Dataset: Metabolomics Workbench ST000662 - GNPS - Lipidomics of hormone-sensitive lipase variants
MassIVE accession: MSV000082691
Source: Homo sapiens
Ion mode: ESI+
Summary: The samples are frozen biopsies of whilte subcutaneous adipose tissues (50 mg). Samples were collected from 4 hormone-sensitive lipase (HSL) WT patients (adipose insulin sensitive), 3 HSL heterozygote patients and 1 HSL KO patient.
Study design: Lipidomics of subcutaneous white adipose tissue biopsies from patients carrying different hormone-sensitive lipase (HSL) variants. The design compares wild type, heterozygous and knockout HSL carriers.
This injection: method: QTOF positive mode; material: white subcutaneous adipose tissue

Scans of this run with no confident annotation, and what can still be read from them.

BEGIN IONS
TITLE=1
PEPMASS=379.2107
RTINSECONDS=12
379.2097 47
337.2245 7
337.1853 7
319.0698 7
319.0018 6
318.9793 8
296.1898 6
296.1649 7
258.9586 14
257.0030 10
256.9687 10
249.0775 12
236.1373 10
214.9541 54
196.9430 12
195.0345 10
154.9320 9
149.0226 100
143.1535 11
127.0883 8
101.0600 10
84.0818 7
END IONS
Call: By mass alone: 101.0600 C5H9O2+, 84.0818 C5H10N+.

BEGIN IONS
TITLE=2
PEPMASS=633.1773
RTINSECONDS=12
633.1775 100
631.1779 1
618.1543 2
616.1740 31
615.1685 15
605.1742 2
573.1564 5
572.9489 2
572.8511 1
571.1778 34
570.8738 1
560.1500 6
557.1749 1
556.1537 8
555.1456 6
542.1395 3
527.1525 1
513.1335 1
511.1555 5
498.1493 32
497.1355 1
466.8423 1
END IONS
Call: Formula candidates: C25H33N2O17+, score 0.45. Precursor loses H2O to 615.1685, C2H4O2 to 573.1564.

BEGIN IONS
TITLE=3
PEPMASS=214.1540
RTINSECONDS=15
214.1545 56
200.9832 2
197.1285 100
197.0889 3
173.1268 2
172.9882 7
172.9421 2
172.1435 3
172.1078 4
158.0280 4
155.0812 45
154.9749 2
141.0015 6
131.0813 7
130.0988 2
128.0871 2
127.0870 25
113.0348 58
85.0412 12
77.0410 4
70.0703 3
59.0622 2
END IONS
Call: Best ion formula, uncertain: C10H20N3O2+.
Annotated peaks: 214.1545 C10H20N3O2+ precursor | 197.1285 C10H17N2O2+ (NH3 lost) | 155.0812 C7H11N2O2+ (C3H9N lost) | 131.0813 C5H11N2O2+ (C5H9N lost) | 127.0870 C6H11N2O+ (C4H9NO lost) | 113.0348 C4H5N2O2+ (C6H15N lost)

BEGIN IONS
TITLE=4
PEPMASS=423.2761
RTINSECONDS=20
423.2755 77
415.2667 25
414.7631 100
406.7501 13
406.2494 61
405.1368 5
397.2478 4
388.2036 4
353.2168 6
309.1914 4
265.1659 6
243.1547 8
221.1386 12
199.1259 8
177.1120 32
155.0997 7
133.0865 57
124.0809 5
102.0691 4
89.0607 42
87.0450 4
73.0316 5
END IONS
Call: Precursor loses NH3 to 406.2494. By mass alone: 133.0865 C6H13O3+, 89.0607 C4H9O2+. Possible markers: 133.0865 (polyethylene glycol unit), 89.0607 (polyethylene glycol unit).

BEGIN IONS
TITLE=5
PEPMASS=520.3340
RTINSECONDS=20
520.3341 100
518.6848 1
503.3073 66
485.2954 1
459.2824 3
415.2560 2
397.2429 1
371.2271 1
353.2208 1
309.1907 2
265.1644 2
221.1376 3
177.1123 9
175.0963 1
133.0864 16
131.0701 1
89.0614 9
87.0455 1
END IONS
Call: Likely undecaethylene glycol, OCCOCCOCCOCCOCCOCCOCCOCCOCCOCCOCCO (C22H46O12, [M+NH4]+). Class: Organooxygen compounds.
Annotated peaks: 520.3341 C22H50NO12+ precursor | 503.3073 C22H47O12+ (NH3 lost) | 459.2824 C20H43O11+ (C2H7NO lost) | 221.1376 C10H21O5+ | 177.1123 C8H17O4+ | 133.0864 C6H13O3+
Chance of each structure for C22H46O12 [M+NH4]+: undecaethylene glycol, OCCOCCOCCOCCOCCOCCOCCOCCOCCOCCOCCO 0.85 | other 0.15

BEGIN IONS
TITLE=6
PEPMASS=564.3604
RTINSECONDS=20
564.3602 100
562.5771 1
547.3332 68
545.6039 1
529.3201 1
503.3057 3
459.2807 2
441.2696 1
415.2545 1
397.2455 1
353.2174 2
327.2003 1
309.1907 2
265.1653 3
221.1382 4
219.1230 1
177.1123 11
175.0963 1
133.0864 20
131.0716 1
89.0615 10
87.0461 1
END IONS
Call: Likely dodecaethylene glycol, OCCOCCOCCOCCOCCOCCOCCOCCOCCOCCOCCOCCO (C24H50O13, [M+NH4]+). Class: Organooxygen compounds.
Annotated peaks: 564.3602 C24H54NO13+ precursor | 547.3332 C24H51O13+ (NH3 lost) | 503.3057 C22H47O12+ (C2H7NO lost) | 221.1382 C10H21O5+ | 177.1123 C8H17O4+ | 133.0864 C6H13O3+
Chance of each structure for C24H50O13 [M+NH4]+: dodecaethylene glycol, OCCOCCOCCOCCOCCOCCOCCOCCOCCOCCOCCOCCO 0.80 | other 0.20

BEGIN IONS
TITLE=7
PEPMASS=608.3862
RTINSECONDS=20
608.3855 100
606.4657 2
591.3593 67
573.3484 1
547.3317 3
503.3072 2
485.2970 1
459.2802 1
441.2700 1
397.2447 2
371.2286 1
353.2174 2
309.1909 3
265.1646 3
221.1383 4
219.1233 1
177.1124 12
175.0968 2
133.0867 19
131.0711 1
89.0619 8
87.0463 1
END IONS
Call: Likely HO-PEG13-OH, OCCOCCOCCOCCOCCOCCOCCOCCOCCOCCOCCOCCOCCO (C26H54O14, [M+NH4]+). Class: Organooxygen compounds.
Annotated peaks: 608.3855 C26H58NO14+ precursor | 591.3593 C26H55O14+ (NH3 lost) | 547.3317 C24H51O13+ (C2H7NO lost) | 309.1909 C14H29O7+ | 265.1646 C12H25O6+ | 221.1383 C10H21O5+ | 177.1124 C8H17O4+ | 133.0867 C6H13O3+
Chance of each structure for C26H54O14 [M+NH4]+: HO-PEG13-OH, OCCOCCOCCOCCOCCOCCOCCOCCOCCOCCOCCOCCOCCO 0.84 | other 0.16

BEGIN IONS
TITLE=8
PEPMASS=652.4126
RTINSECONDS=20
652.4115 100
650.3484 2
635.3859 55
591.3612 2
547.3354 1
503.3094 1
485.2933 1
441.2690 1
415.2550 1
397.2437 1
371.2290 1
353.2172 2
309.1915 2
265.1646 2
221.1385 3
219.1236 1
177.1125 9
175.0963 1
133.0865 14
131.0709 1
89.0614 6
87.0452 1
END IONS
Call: Likely HO-PEG14-OH, OCCOCCOCCOCCOCCOCCOCCOCCOCCOCCOCCOCCOCCOCCO (C28H58O15, [M+NH4]+).
Annotated peaks: 652.4115 C28H62NO15+ precursor | 635.3859 C28H59O15+ (NH3 lost) | 591.3612 C26H55O14+ (C2H7NO lost) | 309.1915 C14H29O7+ | 265.1646 C12H25O6+ | 221.1385 C10H21O5+ | 177.1125 C8H17O4+ | 133.0865 C6H13O3+
Chance of each structure for C28H58O15 [M+NH4]+: HO-PEG14-OH, OCCOCCOCCOCCOCCOCCOCCOCCOCCOCCOCCOCCOCCOCCO 0.81 | other 0.19

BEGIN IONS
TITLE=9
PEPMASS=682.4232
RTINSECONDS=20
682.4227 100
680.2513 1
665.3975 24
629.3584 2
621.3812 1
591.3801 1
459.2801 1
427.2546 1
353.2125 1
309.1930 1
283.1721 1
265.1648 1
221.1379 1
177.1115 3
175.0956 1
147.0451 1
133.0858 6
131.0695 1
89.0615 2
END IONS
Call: C29H64NO16+; most likely C29H60O16 as [M+NH4]+. No structure assigned.
Annotated peaks: 682.4227 C29H64NO16+ precursor | 665.3975 C29H61O16+ (NH3 lost) | 133.0858 C6H13O3+
Chance of each structure for C29H60O16 [M+NH4]+: OCCOCCOCCOCCOCCOCCOCCOCC(O)COCCOCCOCCOCCOCCOCCO (in silico) 0.11 | other 0.89

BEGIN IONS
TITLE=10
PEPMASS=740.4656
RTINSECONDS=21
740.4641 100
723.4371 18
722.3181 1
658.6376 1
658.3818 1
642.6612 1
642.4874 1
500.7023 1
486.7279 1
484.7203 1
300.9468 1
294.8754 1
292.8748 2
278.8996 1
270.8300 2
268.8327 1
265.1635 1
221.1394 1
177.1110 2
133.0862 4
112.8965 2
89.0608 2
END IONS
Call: [M+NH4]+ of C32H66O17; a weak lead is HO-PEG16-OH, OCCOCCOCCOCCOCCOCCOCCOCCOCCOCCOCCOCCOCCOCCOCCOCCO or something close to it.
Annotated peaks: 740.4641 C32H70NO17+ precursor | 723.4371 C32H67O17+ (NH3 lost) | 221.1394 C10H21O5+ | 133.0862 C6H13O3+ | 89.0608 C4H9O2+
Chance of each structure for C32H66O17 [M+NH4]+: HO-PEG16-OH, OCCOCCOCCOCCOCCOCCOCCOCCOCCOCCOCCOCCOCCOCCOCCOCCO 0.47 | other 0.53

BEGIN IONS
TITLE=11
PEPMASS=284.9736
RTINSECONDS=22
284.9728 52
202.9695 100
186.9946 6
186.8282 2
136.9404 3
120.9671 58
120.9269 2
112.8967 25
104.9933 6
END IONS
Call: Reads as inorganic or metal-containing ion.

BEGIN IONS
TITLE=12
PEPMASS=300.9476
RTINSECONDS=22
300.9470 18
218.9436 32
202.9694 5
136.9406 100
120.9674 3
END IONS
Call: Reads as inorganic or metal-containing ion.

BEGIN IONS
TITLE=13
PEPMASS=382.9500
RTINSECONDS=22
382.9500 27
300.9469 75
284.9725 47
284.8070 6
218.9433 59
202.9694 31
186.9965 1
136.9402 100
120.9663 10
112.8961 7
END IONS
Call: Reads as inorganic or metal-containing ion.

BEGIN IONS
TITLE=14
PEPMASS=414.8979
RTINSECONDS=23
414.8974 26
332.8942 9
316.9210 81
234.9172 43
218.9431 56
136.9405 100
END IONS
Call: Reads as inorganic or metal-containing ion.

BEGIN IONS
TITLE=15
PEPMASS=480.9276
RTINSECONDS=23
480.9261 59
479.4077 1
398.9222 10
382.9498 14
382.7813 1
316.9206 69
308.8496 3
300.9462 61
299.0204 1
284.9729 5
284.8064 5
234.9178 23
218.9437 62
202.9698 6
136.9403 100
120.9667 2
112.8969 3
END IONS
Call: Reads as inorganic or metal-containing ion.

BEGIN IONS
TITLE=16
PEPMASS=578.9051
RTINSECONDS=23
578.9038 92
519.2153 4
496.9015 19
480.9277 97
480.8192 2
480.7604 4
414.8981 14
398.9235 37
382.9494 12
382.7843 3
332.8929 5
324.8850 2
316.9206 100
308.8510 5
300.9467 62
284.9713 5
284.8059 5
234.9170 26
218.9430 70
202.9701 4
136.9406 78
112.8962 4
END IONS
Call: Reads as inorganic or metal-containing ion.

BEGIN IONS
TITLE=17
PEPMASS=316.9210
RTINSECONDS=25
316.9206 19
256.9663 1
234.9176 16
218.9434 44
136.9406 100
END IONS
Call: Reads as salt cluster ion (C4H9O8PNaK2+).

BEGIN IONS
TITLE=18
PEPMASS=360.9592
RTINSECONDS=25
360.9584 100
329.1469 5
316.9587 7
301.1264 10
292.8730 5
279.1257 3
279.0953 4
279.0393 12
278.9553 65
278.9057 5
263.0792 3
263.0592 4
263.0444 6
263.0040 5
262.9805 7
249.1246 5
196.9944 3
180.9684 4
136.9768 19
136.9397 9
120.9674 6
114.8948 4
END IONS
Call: Reads as inorganic or metal-containing ion.

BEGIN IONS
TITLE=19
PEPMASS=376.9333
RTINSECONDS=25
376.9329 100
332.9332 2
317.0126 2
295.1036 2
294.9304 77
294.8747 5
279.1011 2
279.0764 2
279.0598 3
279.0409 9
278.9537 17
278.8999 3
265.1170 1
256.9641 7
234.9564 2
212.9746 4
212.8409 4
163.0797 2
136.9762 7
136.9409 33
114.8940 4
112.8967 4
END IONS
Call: Reads as inorganic or metal-containing ion.

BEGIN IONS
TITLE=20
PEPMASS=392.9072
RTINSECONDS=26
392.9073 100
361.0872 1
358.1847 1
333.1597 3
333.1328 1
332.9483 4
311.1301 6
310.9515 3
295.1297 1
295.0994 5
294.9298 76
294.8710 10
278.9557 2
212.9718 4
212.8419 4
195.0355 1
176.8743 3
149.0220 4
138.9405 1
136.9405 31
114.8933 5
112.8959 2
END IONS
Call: Reads as inorganic or metal-containing ion.

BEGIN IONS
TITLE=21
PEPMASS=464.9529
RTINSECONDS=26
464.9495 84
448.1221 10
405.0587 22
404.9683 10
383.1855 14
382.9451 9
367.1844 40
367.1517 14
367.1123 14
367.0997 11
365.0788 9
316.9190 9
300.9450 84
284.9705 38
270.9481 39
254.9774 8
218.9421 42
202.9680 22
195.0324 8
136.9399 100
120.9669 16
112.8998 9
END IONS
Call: Reads as inorganic or metal-containing ion. A better scan would help confirm this.

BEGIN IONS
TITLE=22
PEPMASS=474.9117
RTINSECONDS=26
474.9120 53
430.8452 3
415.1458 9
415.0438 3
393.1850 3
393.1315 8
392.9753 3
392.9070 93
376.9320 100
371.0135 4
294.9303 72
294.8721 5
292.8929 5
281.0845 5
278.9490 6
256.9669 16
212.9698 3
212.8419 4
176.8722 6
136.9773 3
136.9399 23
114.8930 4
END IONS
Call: Reads as inorganic or metal-containing ion.
